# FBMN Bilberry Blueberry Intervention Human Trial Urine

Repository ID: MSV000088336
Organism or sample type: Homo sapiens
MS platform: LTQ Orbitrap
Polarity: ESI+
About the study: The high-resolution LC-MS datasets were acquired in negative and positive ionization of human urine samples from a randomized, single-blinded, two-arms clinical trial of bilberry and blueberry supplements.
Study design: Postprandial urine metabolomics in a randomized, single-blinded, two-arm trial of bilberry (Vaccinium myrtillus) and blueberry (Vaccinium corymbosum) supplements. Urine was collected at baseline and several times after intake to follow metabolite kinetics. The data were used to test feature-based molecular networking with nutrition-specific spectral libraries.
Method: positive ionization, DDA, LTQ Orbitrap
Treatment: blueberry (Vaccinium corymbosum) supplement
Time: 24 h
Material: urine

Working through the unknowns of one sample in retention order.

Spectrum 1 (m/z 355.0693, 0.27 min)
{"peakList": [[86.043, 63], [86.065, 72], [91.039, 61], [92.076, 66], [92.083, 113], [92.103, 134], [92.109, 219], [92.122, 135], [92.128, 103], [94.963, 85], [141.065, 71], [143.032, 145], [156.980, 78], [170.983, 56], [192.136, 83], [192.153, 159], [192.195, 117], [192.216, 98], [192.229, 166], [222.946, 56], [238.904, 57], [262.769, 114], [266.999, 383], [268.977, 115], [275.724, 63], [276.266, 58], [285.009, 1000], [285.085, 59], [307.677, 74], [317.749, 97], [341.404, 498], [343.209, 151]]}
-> Likely siloxane background ion. A better scan would help confirm this. Estimated probability 0.93.

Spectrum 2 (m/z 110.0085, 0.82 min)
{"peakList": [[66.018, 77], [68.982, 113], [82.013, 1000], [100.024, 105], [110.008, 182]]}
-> Reads as magnesium adduct ion (MgC3H4NO2+). Estimated probability 0.71.

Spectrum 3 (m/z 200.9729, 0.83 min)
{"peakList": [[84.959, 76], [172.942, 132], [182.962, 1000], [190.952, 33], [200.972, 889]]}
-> Likely inorganic or metal-containing ion. Estimated probability 0.80.

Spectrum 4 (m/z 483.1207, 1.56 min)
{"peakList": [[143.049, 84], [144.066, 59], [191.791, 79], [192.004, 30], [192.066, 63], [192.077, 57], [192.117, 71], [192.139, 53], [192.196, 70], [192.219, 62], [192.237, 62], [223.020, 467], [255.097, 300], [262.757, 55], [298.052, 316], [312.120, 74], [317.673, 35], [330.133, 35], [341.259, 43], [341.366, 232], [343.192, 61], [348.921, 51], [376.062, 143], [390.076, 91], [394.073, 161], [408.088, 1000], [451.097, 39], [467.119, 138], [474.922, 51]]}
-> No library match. Tentative formulas, best first: C18H24N2NaO12+ (score 0.11, explains 65%). Mass differences fit C2H5NO2 to 408.088.

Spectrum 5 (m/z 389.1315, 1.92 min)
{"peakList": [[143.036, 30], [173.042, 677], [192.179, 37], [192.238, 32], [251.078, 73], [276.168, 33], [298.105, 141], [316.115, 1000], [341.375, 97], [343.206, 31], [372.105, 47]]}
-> Tentatively Tryptophan 2-C-mannoside, NC(Cc1c(C2OC(CO)C(O)C(O)C2O)[nH]c2ccccc12)C(=O)O (C17H22N2O7, [M+Na]+). Another ion of the same compound would help confirm this. Estimated probability 0.57.
Peak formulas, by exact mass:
  372.105 C17H19NNaO7+ (NH3 lost)
  316.115 C15H19NNaO5+ (C2H3NO2 lost)
  298.105 C15H17NNaO4+ (C2H5NO3 lost)
  251.078 C13H12N2NaO2+
  173.042 C5H10NaO5+

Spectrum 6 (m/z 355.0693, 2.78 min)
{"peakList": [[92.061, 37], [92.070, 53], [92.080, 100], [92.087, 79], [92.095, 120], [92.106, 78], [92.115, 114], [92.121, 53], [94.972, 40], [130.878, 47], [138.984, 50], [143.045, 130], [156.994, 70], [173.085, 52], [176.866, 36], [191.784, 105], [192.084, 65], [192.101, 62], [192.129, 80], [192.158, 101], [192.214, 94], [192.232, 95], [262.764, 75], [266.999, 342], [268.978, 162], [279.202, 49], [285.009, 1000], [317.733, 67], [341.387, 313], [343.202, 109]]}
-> Likely siloxane background ion. A better scan would help confirm this. Estimated probability 0.93.

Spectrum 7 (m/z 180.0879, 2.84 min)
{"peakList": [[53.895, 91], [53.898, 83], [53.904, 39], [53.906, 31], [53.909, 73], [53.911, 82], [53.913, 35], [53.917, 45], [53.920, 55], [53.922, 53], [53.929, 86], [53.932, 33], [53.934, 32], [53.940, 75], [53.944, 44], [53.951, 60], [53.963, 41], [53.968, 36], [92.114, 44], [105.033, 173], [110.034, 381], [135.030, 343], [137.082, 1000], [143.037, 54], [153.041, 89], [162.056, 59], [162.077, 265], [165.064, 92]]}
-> Ion C7H10N5O+, likely [M+H]+ of C7H9N5O; structure open. A better scan would help confirm this. Estimated probability 0.93.
Peak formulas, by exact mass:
  162.077 C7H8N5+ (H2O lost)
  137.082 C6H9N4+ (HNCO lost)
  135.030 C5H3N4O+ (C2H7N lost)
  110.034 C4H4N3O+ (C3H6N2 lost)
Chance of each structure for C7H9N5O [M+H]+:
  0.15 CN(C)c1nc2nc[nH]c2c(=O)[nH]1
  0.85 none of these

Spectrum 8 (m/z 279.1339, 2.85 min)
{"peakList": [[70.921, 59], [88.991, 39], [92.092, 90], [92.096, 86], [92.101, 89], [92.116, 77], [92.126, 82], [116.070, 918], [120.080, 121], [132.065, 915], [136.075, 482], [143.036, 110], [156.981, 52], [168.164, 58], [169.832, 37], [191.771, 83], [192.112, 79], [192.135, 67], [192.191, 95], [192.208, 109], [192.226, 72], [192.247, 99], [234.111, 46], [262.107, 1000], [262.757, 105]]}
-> [M+H]+ of C14H18N2O4; a weak lead is tyrosyl-proline, NC(Cc1ccc(O)cc1)C(=O)N1CCCC1C(=O)O or something close to it. Likely class: Carboxylic acids and derivatives. Estimated probability 0.64.
Peak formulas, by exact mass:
  262.107 C14H16NO4+ (NH3 lost)
  234.111 C13H16NO3+ (CH3NO lost)
  143.036 C9H5NO+•
  136.075 C8H10NO+
  132.065 C5H10NO3+
  120.080 C8H10N+
  116.070 C5H10NO2+
Chance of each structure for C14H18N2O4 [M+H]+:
  0.40 tyrosyl-proline, NC(Cc1ccc(O)cc1)C(=O)N1CCCC1C(=O)O
  0.60 none of these

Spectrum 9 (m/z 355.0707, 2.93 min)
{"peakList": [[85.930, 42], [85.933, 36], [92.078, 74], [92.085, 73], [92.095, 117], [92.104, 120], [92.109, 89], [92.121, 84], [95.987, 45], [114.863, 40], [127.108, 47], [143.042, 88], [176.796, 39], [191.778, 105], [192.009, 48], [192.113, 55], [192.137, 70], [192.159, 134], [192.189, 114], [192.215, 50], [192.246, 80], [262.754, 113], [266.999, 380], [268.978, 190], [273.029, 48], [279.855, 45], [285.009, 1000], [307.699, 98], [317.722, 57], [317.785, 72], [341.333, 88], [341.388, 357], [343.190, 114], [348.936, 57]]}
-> Likely siloxane background ion. A better scan would help confirm this. Estimated probability 0.92.

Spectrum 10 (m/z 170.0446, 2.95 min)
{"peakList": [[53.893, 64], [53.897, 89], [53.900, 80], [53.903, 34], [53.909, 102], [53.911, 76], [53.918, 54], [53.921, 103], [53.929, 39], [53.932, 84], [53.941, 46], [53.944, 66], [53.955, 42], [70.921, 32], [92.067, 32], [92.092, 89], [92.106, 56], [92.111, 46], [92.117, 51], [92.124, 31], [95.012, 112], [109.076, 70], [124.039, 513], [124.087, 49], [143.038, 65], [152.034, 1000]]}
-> Ion formula C7H8NO4+; adduct and structure open. A better scan would help confirm this. Estimated probability 0.97.
Peak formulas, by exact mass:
  152.034 C7H6NO3+ (H2O lost)
  124.039 C6H6NO2+ (CH2O2 lost)
  95.012 C5H3O2+ (C2H5NO2 lost)
Chance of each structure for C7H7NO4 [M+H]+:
  0.13 3,5-Dihydroxyanthranilic acid, Nc1c(O)cc(O)cc1C(=O)O
  0.07 4-hydroxy-5-methyl-2-oxo-1H-pyridine-3-carboxylic acid, Cc1c[nH]c(=O)c(C(=O)O)c1O
  0.03 3-hydroxy-6-methyl-1-oxidopyridin-1-ium-2-carboxylic acid, Cc1ccc(O)c(C(=O)O)[n+]1[O-]
  0.77 none of these

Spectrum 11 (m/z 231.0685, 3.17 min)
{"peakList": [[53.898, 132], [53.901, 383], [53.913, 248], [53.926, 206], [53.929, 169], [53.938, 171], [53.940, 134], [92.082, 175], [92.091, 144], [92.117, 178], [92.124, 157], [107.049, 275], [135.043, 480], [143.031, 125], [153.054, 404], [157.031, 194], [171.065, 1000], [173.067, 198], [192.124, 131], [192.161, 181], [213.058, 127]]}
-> Best ion formula, uncertain: C10H15O4S+. The call may need more than this one scan. Much of the strong signal is not assigned to this ion.

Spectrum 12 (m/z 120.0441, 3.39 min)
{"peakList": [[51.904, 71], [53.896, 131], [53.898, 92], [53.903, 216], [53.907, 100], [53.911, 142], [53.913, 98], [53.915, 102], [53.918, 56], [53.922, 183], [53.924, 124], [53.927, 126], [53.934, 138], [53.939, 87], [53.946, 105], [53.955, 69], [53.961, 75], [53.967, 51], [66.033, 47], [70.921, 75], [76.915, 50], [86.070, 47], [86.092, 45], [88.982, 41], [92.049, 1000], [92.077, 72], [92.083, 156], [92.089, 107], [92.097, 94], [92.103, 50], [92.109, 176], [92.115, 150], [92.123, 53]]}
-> Ion formula C7H6NO+; adduct and structure open. A better scan would help confirm this. Much of the strong signal is not assigned to this ion.

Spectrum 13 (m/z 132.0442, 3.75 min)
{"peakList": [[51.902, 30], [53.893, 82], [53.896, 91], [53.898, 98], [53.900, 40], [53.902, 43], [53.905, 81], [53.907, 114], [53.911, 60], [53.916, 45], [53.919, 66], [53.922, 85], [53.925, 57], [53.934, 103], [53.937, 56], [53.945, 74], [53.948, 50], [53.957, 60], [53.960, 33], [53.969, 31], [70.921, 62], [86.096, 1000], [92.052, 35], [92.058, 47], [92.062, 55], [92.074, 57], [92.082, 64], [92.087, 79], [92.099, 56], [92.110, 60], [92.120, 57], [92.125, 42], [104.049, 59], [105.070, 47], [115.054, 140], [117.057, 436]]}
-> Best ion formula, uncertain: C8H6NO+. A better scan would help confirm this. Much of the strong signal is not assigned to this ion.

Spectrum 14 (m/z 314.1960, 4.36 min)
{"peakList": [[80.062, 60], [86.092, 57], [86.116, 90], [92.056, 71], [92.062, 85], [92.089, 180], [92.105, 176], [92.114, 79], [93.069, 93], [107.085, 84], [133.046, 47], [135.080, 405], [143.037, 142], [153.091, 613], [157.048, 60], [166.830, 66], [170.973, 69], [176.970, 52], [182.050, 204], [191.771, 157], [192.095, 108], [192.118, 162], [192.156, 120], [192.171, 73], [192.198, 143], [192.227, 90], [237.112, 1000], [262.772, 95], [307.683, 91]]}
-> Best ion formula, uncertain: C16H28NO5+. Estimated probability 0.78.
Peak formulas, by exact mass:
  237.112 C13H17O4+ (C3H11NO lost)
  153.091 C9H13O2+
  143.037 C9H5NO+•
  135.080 C9H11O+
  107.085 C8H11+
  93.069 C7H9+
Chance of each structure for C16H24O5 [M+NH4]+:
  0.08 CCCC(=O)CCC(=O)OC1(C)CCC2CC1(C)OC2=O
  0.04 CCCC(=O)CCC(=O)OC1(C)CC2CCC1(C)OC2=O
  0.88 none of these

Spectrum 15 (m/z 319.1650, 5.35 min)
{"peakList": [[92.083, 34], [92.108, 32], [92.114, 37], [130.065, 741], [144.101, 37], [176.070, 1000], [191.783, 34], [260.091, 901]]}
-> Ion C17H23N2O4+, likely [M+H]+ of C17H22N2O4; structure open. Estimated probability 0.75.
Peak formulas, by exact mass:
  260.091 C14H14NO4+ (C3H9N lost)
  176.070 C10H10NO2+
  130.065 C9H8N+
Chance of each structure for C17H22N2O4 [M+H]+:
  0.49 C[N+](C)(C)CC(CC(=O)[O-])OC(=O)Cc1c[nH]c2ccccc12
  0.51 none of these

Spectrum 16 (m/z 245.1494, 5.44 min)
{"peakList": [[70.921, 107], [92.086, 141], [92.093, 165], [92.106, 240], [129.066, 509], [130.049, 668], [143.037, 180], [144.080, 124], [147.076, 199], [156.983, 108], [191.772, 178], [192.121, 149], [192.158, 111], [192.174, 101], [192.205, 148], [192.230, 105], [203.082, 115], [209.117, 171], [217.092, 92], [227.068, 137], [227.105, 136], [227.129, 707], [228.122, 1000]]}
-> Ion C11H21N2O4+, likely [M+H]+ of C11H20N2O4; structure open.
